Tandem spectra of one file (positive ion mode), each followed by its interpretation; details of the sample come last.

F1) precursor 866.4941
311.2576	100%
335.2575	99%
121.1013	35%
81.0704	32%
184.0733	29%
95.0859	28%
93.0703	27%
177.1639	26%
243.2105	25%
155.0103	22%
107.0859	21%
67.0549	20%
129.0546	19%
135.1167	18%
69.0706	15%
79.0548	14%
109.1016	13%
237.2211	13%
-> By mass alone: 135.1167 C10H15+, 129.0546 C6H9O3+, 121.1013 C9H13+, 109.1016 C8H13+, 107.0859 C8H11+, 95.0859 C7H11+, 93.0703 C7H9+, 81.0704 C6H9+, 79.0548 C6H7+, 69.0706 C5H9+, 67.0549 C5H7+. It comes off at 18.4 min.

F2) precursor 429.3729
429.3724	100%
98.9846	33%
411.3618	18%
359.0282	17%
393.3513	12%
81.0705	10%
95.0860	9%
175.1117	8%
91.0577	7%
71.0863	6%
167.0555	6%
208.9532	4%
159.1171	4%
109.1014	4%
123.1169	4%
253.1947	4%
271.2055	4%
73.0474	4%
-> Tentative composition C29H49O2+. It comes off at 18.4 min.
Candidates for C29H48O2 [M+H]+, with the chance of each: CCC(CCC(C)C1CCC2C3C(=O)C=C4CC(O)CCC4(C)C3CCC12C)C(C)C, p=0.09; Stigmastane-3,6-dione, CCC(CCC(C)C1CCC2C3CC(=O)C4CC(=O)CCC4(C)C3CCC12C)C(C)C, p=0.09; CCC(CCC(C)C1CCC2C3C(C=O)=C4CC(O)CCC4(C)C3CCC12C)C(C)C, p=0.07; other, p=0.75
Peak assignments: m/z 429.3724 precursor; m/z 411.3618 C29H47O+ (loss of H2O); m/z 393.3513 C29H45+ (loss of 2 H2O); m/z 271.2055 C19H27O+; m/z 175.1117 C12H15O+; m/z 159.1171 C12H15+; m/z 123.1169 C9H15+; m/z 109.1014 C8H13+; m/z 95.0860 C7H11+; m/z 81.0705 C6H9+; m/z 71.0863 C5H11+

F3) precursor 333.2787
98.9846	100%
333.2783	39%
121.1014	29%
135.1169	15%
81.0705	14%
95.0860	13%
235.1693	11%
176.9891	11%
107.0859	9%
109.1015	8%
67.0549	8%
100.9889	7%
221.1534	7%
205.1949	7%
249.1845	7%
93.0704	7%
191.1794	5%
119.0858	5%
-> The ion is C22H37O2+. It comes off at 18.4 min.

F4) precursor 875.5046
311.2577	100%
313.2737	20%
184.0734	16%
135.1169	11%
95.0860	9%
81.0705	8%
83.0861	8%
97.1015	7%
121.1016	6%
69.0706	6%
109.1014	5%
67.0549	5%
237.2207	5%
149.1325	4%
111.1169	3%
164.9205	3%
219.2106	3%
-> The ion is C41H81O15P2+. It comes off at 18.4 min.

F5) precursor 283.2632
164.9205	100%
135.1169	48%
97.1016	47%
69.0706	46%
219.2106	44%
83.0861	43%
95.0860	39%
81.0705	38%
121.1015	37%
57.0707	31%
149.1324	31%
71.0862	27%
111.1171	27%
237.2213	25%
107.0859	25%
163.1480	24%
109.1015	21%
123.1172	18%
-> The ion is C18H35O2+. It comes off at 18.5 min.
Peak assignments: m/z 237.2213 C16H29O+ (loss of C2H6O); m/z 219.2106 C16H27+ (loss of C2H8O2); m/z 149.1324 C11H17+; m/z 135.1169 C10H15+; m/z 123.1172 C9H15+; m/z 121.1015 C9H13+; m/z 111.1171 C8H15+; m/z 109.1015 C8H13+; m/z 107.0859 C8H11+; m/z 97.1016 C7H13+; m/z 95.0860 C7H11+; m/z 83.0861 C6H11+; m/z 81.0705 C6H9+; m/z 71.0862 C5H11+; m/z 69.0706 C5H9+; m/z 57.0707 C4H9+

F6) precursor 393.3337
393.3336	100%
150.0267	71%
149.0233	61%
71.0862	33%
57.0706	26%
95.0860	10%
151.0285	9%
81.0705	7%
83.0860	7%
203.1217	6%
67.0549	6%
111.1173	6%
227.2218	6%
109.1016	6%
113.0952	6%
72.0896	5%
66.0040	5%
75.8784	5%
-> The ion is C23H46NaO3+. Another ion of the same compound would help confirm this. It comes off at 18.6 min.

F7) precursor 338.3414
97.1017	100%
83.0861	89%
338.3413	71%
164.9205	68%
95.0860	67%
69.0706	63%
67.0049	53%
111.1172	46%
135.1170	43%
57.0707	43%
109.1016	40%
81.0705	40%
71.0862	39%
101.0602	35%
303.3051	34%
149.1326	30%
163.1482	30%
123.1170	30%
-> Likely formula C22H43NO ([M+H]+, ion C22H44NO+). Likely class: Fatty Acyls. It comes off at 18.7 min.
Peak assignments: m/z 338.3413 precursor; m/z 303.3051 C22H39+ (loss of H2O + NH3); m/z 163.1482 C12H19+; m/z 149.1326 C11H17+; m/z 135.1170 C10H15+; m/z 123.1170 C9H15+; m/z 111.1172 C8H15+; m/z 109.1016 C8H13+; m/z 97.1017 C7H13+; m/z 95.0860 C7H11+; m/z 83.0861 C6H11+; m/z 81.0705 C6H9+; m/z 71.0862 C5H11+; m/z 69.0706 C5H9+; m/z 57.0707 C4H9+

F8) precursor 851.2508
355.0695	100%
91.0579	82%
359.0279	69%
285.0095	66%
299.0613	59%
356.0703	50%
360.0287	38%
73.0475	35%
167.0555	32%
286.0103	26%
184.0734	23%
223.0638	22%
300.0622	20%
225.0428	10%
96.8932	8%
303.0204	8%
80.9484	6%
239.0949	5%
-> Reads as siloxane background ion. It comes off at 18.8 min.

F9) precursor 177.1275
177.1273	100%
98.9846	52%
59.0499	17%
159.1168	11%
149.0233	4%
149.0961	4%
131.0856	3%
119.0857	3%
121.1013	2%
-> The ion is C12H17O+. It comes off at 18.8 min.

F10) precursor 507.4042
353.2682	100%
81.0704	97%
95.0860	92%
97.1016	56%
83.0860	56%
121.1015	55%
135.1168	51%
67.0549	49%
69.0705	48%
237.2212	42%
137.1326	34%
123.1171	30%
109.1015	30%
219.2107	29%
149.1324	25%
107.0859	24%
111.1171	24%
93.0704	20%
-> The ion is C31H55O5+. It comes off at 18.8 min.
Peak assignments: m/z 237.2212 C16H29O+; m/z 219.2107 C16H27+; m/z 149.1324 C11H17+; m/z 137.1326 C10H17+; m/z 135.1168 C10H15+; m/z 123.1171 C9H15+; m/z 121.1015 C9H13+; m/z 111.1171 C8H15+; m/z 109.1015 C8H13+; m/z 107.0859 C8H11+; m/z 97.1016 C7H13+; m/z 95.0860 C7H11+; m/z 93.0704 C7H9+; m/z 83.0860 C6H11+; m/z 81.0704 C6H9+; m/z 69.0705 C5H9+; m/z 67.0549 C5H7+

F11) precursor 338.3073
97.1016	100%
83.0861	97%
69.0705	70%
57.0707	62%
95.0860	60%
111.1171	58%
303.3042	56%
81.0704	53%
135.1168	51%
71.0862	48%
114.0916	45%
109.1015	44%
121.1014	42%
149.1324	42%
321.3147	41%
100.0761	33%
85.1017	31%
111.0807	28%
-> By mass alone: 135.1168 C10H15+, 121.1014 C9H13+, 114.0916 C6H12NO+, 111.1171 C8H15+, 111.0807 C7H11O+, 109.1015 C8H13+, 100.0761 C5H10NO+, 97.1016 C7H13+, 95.0860 C7H11+, 85.1017 C6H13+, 83.0861 C6H11+, 81.0704 C6H9+, 71.0862 C5H11+, 69.0705 C5H9+, 57.0707 C4H9+. It comes off at 18.8 min.

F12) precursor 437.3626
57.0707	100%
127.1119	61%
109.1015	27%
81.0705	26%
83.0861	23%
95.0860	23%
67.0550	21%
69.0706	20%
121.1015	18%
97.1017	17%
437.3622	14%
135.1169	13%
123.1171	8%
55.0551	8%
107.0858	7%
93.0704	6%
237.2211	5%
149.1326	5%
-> Tentative composition C27H49O4+. The call may need more than this one scan. It comes off at 18.9 min.
Peak assignments: m/z 437.3622 precursor; m/z 237.2211 C16H29O+; m/z 149.1326 C11H17+; m/z 135.1169 C10H15+; m/z 127.1119 C8H15O+; m/z 123.1171 C9H15+; m/z 121.1015 C9H13+; m/z 109.1015 C8H13+; m/z 107.0858 C8H11+; m/z 97.1017 C7H13+; m/z 95.0860 C7H11+; m/z 93.0704 C7H9+; m/z 83.0861 C6H11+; m/z 81.0705 C6H9+; m/z 69.0706 C5H9+; m/z 67.0550 C5H7+; m/z 57.0707 C4H9+; m/z 55.0551 C4H7+

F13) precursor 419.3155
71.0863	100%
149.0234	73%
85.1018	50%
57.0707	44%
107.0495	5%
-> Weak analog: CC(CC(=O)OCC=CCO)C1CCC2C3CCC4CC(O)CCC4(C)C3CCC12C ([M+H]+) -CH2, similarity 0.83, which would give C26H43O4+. Formula candidates: C26H43O4+ (score 0.88, explains 82%). If right, neutral C26H42O4, [M+H]+. If C26H43O4+: fragments: 149.0234 C8H5O3+, 107.0495 C7H7O+, 85.1018 C6H13+, 71.0863 C5H11+, 57.0707 C4H9+. It comes off at 19.0 min.

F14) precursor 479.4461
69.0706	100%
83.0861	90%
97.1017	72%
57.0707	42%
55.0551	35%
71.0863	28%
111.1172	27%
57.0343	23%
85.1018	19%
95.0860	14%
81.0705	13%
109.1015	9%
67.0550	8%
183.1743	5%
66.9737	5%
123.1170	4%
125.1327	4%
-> Formula candidates: C31H59O3+ (score 0.70, explains 76%). If C31H59O3+: peaks explained: 183.1743 C12H23O+, 123.1170 C9H15+, 111.1172 C8H15+, 109.1015 C8H13+, 97.1017 C7H13+, 95.0860 C7H11+, 85.1018 C6H13+, 83.0861 C6H11+, 81.0705 C6H9+, 71.0863 C5H11+, 69.0706 C5H9+, 67.0550 C5H7+, 57.0707 C4H9+, 57.0343 C3H5O+, 55.0551 C4H7+. It comes off at 19.1 min.

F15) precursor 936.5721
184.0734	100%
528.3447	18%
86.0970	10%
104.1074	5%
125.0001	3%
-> By mass alone: 104.1074 C5H14NO+, 86.0970 C5H12N+. It comes off at 19.1 min.

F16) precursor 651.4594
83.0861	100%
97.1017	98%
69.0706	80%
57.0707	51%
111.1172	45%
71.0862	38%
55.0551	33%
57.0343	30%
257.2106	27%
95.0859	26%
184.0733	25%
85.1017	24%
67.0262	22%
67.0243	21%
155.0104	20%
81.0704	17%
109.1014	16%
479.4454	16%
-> By mass alone: 111.1172 C8H15+, 109.1014 C8H13+, 97.1017 C7H13+, 95.0859 C7H11+, 85.1017 C6H13+, 83.0861 C6H11+, 81.0704 C6H9+, 71.0862 C5H11+, 69.0706 C5H9+. It comes off at 19.1 min.

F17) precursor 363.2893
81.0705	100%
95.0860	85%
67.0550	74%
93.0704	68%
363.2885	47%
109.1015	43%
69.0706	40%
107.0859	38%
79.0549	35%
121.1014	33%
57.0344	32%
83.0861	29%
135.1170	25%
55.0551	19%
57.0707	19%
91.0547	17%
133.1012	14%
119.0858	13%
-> Likely formula C23H40O4 ([M+H-H2O]+, ion C23H39O3+). It comes off at 19.1 min.
Peak assignments: m/z 363.2885 precursor; m/z 135.1170 C10H15+; m/z 133.1012 C10H13+; m/z 121.1014 C9H13+; m/z 119.0858 C9H11+; m/z 109.1015 C8H13+; m/z 107.0859 C8H11+; m/z 95.0860 C7H11+; m/z 93.0704 C7H9+; m/z 91.0547 C7H7+; m/z 83.0861 C6H11+; m/z 81.0705 C6H9+; m/z 79.0549 C6H7+; m/z 69.0706 C5H9+; m/z 67.0550 C5H7+; m/z 57.0707 C4H9+; m/z 57.0344 C3H5O+; m/z 55.0551 C4H7+

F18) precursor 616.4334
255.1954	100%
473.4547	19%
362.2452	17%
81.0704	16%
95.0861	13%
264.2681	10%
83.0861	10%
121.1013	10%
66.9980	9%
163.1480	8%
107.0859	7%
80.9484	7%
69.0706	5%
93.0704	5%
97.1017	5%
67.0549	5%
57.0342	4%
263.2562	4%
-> Tentative composition C33H63NO7P+. It comes off at 19.1 min.
Peak assignments: m/z 362.2452 C18H37NO4P+; m/z 255.1954 C15H27O3+; m/z 163.1480 C12H19+; m/z 121.1013 C9H13+; m/z 107.0859 C8H11+; m/z 97.1017 C7H13+; m/z 95.0861 C7H11+; m/z 93.0704 C7H9+; m/z 83.0861 C6H11+; m/z 81.0704 C6H9+; m/z 69.0706 C5H9+; m/z 67.0549 C5H7+; m/z 57.0342 C3H5O+

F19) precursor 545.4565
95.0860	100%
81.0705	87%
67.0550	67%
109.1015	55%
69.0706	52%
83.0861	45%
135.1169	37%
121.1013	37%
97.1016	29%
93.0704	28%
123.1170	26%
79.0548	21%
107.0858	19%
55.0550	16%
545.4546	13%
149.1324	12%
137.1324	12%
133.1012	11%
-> Tentative composition C35H61O4+. It comes off at 19.2 min.
Peak assignments: m/z 545.4546 precursor; m/z 149.1324 C11H17+; m/z 137.1324 C10H17+; m/z 135.1169 C10H15+; m/z 133.1012 C10H13+; m/z 123.1170 C9H15+; m/z 121.1013 C9H13+; m/z 109.1015 C8H13+; m/z 107.0858 C8H11+; m/z 97.1016 C7H13+; m/z 95.0860 C7H11+; m/z 93.0704 C7H9+; m/z 83.0861 C6H11+; m/z 81.0705 C6H9+; m/z 79.0548 C6H7+; m/z 69.0706 C5H9+; m/z 67.0550 C5H7+; m/z 55.0550 C4H7+

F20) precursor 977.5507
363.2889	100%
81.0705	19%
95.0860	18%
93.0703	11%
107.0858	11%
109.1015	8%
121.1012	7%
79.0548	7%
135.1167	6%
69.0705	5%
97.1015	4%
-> Tentative composition C49H87O15P2+. It comes off at 19.2 min.

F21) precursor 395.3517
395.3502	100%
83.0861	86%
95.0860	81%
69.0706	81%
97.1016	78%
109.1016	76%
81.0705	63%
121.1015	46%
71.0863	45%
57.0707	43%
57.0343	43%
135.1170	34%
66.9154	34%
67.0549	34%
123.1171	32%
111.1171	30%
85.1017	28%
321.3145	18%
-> Formula candidates: C25H47O3+ (score 0.88, explains 84%). If C25H47O3+: fragments: 135.1170 C10H15+, 123.1171 C9H15+, 121.1015 C9H13+, 111.1171 C8H15+, 109.1016 C8H13+, 97.1016 C7H13+, 95.0860 C7H11+, 85.1017 C6H13+, 83.0861 C6H11+, 81.0705 C6H9+, 71.0863 C5H11+, 69.0706 C5H9+, 67.0549 C5H7+, 57.0707 C4H9+, 57.0343 C3H5O+. It comes off at 19.2 min.

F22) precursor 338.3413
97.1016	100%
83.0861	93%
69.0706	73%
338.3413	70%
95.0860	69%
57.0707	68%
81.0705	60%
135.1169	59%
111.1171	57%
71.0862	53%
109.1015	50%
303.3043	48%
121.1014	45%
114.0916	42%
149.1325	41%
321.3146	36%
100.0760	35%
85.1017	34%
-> Likely formula C22H43NO ([M+H]+, ion C22H44NO+). Likely class: Fatty Acyls. It comes off at 19.2 min.
Peak assignments: m/z 338.3413 precursor; m/z 149.1325 C11H17+; m/z 135.1169 C10H15+; m/z 121.1014 C9H13+; m/z 114.0916 C6H12NO+; m/z 111.1171 C8H15+; m/z 109.1015 C8H13+; m/z 100.0760 C5H10NO+; m/z 97.1016 C7H13+; m/z 95.0860 C7H11+; m/z 85.1017 C6H13+; m/z 83.0861 C6H11+; m/z 81.0705 C6H9+; m/z 71.0862 C5H11+; m/z 69.0706 C5H9+; m/z 57.0707 C4H9+

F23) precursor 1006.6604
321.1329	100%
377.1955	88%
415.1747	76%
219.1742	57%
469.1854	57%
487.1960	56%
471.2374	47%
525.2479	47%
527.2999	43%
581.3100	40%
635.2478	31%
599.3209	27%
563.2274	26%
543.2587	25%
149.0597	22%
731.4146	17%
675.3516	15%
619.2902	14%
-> Tentative composition C59H92NO12+. It comes off at 19.2 min.

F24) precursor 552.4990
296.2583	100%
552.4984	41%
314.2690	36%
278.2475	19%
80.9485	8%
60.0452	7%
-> Probably Cer 34:2;O3, C34H65NO4, as [M+H]+. It comes off at 19.2 min.
Peak assignments: m/z 552.4984 precursor; m/z 314.2690 C18H36NO3+; m/z 296.2583 C18H34NO2+; m/z 60.0452 C2H6NO+

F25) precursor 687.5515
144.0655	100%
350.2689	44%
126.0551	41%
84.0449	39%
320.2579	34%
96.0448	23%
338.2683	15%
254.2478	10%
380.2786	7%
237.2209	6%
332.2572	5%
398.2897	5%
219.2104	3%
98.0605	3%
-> Likely formula C38H74N2O8 ([M+H]+, ion C38H75N2O8+). It comes off at 19.3 min.
Candidates for C38H74N2O8 [M+H]+, with the chance of each: CC(C)CCCCCCCCCCC(O)CC(=O)NC1C(O)OC(CO)C(O)C1NC(=O)CC(O)CCCCCCCCCCC(C)C (in silico), p=0.06; CCCCCCCCCCCCCC(O)CC(=O)NC1C(O)OC(CO)C(O)C1NC(=O)CC(O)CCCCCCCCCCCCC (in silico), p=0.05; other, p=0.89
Peak assignments: m/z 350.2689 C21H36NO3+; m/z 254.2478 C16H32NO+; m/z 144.0655 C6H10NO3+; m/z 126.0551 C6H8NO2+; m/z 96.0448 C5H6NO+; m/z 84.0449 C4H6NO+

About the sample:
Source given for the study: Bathymodiolus antarcticus|1684310
Mass spectrometer: Q Exactive
Study design: Spatial metabolomics of deep-sea mussel gill tissue hosting intracellular symbiotic bacteria. The UPLC-MS/MS assay profiles gill filament extracts from several Bathymodiolus and related mussel species, alongside blanks.
Preparation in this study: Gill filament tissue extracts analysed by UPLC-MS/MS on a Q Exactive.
Sample: material: gill filament
Project: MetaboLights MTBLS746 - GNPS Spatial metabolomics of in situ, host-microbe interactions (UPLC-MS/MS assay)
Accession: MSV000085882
